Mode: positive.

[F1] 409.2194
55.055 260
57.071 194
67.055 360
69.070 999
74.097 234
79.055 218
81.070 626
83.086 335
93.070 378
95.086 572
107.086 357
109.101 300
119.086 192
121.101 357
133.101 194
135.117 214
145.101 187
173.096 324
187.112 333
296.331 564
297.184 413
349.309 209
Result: Best ion formula, uncertain: C20H34NaO7+. This spectrum alone may not be enough to confirm it. Estimated probability 0.67. RT 9.4 min.

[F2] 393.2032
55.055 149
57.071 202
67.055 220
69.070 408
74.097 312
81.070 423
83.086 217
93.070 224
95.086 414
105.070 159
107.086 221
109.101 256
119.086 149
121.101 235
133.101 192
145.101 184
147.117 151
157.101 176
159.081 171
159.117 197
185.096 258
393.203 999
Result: Best ion formula, uncertain: C23H30NaO4+. This ion alone may not settle the call. Estimated probability 0.86. RT 9.4 min.

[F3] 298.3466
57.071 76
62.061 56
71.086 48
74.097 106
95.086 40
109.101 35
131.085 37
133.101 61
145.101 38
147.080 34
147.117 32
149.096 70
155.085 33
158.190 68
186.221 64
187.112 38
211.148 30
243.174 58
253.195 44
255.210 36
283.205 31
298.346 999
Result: The ion is C20H44N+. RT 9.4 min.

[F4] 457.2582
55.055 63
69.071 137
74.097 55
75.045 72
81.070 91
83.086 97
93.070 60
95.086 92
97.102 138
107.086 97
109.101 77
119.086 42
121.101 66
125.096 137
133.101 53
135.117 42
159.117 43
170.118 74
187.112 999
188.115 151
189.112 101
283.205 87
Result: Best ion formula, uncertain: C27H37O6+. Estimated probability 0.78. RT 9.5 min.
Candidates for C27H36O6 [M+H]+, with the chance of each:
- C=C(C=O)C1CC(=O)C=C2C(OC(=O)C=CC=CC(C)CC(C)CC)CCC(C(=O)O)C21C, p=13%
- other, p=87%

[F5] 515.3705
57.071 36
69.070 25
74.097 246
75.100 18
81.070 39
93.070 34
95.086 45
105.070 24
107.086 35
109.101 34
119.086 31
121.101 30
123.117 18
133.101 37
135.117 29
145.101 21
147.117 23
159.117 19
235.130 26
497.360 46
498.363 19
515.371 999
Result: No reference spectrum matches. Formula: undetermined. By mass alone: 95.086 C7H11+, 81.070 C6H9+, 74.097 C4H12N+. RT 9.5 min.

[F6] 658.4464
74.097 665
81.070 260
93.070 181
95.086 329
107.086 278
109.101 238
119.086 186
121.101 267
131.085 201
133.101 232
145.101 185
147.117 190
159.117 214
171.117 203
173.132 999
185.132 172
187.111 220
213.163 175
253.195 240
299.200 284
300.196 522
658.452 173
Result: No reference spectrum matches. Ranked ion formulas (unconfirmed): C42H60NO5+, score 0.66. By mass alone: 107.086 C8H11+, 95.086 C7H11+, 74.097 C4H12N+. RT 9.5 min.

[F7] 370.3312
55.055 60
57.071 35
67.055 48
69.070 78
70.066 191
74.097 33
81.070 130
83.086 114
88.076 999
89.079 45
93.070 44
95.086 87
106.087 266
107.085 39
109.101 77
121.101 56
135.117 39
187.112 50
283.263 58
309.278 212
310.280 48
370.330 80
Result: Probably FA 18:1 amide of diethanolamine, C22H43NO3, as [M+H]+. Estimated probability 0.72. RT 9.5 min.

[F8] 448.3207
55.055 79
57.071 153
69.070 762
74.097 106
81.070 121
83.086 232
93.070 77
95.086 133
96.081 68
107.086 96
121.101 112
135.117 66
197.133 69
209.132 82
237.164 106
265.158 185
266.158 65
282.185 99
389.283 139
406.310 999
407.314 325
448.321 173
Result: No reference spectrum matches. Formula: undetermined. Precursor loses C2H2O to 406.310. By mass alone: 95.086 C7H11+, 83.086 C6H11+, 81.070 C6H9+. RT 9.5 min.

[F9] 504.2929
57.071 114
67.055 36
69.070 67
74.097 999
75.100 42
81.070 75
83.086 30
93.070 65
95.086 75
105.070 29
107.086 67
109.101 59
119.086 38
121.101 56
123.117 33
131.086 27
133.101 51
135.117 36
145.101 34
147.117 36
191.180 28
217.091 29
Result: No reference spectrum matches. Ranked ion formulas (unconfirmed): C26H43NNaO7+, score 0.22. By mass alone: 95.086 C7H11+, 81.070 C6H9+, 74.097 C4H12N+. RT 9.5 min.

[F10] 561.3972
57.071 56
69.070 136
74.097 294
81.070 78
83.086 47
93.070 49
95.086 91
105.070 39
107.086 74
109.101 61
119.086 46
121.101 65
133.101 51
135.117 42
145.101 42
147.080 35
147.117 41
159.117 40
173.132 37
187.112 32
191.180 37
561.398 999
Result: Best ion formula, uncertain: C28H58NaO9+. This ion alone may not settle the call. Estimated probability 0.82. RT 9.5 min.

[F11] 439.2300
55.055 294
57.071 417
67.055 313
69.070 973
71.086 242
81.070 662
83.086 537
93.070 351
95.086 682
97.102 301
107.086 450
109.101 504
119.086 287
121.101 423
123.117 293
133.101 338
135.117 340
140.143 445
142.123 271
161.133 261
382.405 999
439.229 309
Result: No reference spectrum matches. Formula: undetermined. By mass alone: 95.086 C7H11+, 83.086 C6H11+, 81.070 C6H9+. RT 9.5 min.

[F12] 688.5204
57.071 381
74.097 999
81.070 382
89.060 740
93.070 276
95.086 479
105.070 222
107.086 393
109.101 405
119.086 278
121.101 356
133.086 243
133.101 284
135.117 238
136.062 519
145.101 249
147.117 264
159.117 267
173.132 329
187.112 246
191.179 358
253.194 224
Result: Best ion formula, uncertain: C34H74NO12+. A better scan would help confirm this. Estimated probability 0.72. RT 9.5 min.

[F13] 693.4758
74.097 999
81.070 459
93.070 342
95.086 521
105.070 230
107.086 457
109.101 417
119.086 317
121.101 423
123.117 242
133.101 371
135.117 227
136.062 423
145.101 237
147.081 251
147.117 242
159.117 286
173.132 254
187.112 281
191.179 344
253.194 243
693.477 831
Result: Best ion formula, uncertain: C34H70NaO12+. This ion alone may not settle the call. Estimated probability 0.72. RT 9.5 min.

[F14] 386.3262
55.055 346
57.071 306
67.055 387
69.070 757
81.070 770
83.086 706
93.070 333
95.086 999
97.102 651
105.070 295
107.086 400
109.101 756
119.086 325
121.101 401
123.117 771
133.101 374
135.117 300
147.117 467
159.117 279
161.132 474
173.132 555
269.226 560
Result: Best ion formula, uncertain: C22H44NO4+. Estimated probability 0.81. RT 9.5 min.

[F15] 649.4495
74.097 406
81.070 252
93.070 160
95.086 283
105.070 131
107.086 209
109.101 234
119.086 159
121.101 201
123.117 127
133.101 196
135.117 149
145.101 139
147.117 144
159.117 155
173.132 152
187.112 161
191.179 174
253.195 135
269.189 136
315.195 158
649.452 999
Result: Best ion formula, uncertain: C32H66NaO11+. This ion alone may not settle the call. Estimated probability 0.74. RT 9.6 min.

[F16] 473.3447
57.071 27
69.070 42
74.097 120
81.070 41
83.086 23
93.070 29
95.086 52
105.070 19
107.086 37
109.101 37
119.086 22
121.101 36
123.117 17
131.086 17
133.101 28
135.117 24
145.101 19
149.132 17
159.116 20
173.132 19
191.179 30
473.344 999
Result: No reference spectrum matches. Formula: undetermined. By mass alone: 95.086 C7H11+, 74.097 C4H12N+, 69.070 C5H9+. RT 9.6 min.

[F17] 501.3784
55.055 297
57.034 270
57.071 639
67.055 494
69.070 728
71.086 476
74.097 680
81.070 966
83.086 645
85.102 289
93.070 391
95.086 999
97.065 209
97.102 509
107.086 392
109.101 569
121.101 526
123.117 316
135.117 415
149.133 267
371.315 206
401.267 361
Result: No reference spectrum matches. Formula: undetermined. By mass alone: 95.086 C7H11+, 81.070 C6H9+, 74.097 C4H12N+. RT 9.6 min.

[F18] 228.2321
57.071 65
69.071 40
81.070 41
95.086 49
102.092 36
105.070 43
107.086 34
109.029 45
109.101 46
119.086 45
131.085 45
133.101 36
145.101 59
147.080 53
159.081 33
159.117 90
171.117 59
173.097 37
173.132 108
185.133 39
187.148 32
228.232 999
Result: The ion is C14H30NO+. RT 9.6 min.

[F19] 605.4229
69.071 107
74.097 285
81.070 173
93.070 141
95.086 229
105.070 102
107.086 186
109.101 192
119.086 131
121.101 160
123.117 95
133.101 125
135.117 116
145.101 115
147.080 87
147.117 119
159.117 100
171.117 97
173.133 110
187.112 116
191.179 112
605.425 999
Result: The ion is C30H62NaO10+. This ion alone may not settle the call. Estimated probability 0.98. RT 9.6 min.

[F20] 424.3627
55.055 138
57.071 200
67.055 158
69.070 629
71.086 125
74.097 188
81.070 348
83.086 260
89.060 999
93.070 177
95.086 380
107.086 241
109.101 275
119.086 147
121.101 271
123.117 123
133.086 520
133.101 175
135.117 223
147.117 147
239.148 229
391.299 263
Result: Tentatively Laureth-5, CCCCCCCCCCCCOCCOCCOCCOCCOCCO or a related isomer (C22H46O6, [M+NH4]+). Estimated probability 0.51. RT 9.6 min.
Candidates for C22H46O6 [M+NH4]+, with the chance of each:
- Laureth-5, CCCCCCCCCCCCOCCOCCOCCOCCOCCO, p=51%
- CCCCCCC(C)CCCCOCCOCCOCCOCCOCCO, p=3%
- CCCCCCCCC(C)CCOCCOCCOCCOCCOCCO, p=3%
- other, p=43%

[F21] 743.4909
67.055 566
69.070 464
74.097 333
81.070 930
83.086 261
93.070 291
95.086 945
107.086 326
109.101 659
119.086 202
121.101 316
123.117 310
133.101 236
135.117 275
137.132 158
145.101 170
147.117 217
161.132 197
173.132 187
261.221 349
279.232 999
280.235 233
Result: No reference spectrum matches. Formula: undetermined. By mass alone: 109.101 C8H13+, 95.086 C7H11+, 81.070 C6H9+. RT 9.6 min.

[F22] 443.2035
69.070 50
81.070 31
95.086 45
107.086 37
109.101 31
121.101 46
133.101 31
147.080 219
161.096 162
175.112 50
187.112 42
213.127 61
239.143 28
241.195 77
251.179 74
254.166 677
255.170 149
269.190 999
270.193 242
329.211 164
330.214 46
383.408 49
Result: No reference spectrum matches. Formula: undetermined. By mass alone: 161.096 C11H13O+, 69.070 C5H9+. RT 9.6 min.

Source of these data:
Source given for the study: environmental samples
Mass spectrometer: Q Exactive HF
Preparation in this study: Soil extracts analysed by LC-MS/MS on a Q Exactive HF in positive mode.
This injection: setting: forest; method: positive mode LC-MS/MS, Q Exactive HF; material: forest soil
Title: Tuebingen Forest Soil Meta-Metabolome
Tags: Soil, Meta-Metabolome
